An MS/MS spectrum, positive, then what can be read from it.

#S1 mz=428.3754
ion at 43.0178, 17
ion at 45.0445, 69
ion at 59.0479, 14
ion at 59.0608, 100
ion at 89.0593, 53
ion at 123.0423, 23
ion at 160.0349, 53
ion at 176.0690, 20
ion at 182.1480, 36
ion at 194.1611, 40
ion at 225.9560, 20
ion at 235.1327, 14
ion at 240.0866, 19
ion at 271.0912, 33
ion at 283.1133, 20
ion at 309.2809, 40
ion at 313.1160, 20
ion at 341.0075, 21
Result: Low-mass fragments fit 89.0593 C4H9O2+, 59.0608 C2H7N2+, 59.0479 C3H7O+, 43.0178 C2H3O+. Commonly read as 89.0593 (polyethylene glycol unit), though other structures fit. No formula scored well. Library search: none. Retention 1219 s.

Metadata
Organism: Homo sapiens
MS platform: 6545 Q-TOF LC/MS
This injection: dose: 10 uL injection
Study: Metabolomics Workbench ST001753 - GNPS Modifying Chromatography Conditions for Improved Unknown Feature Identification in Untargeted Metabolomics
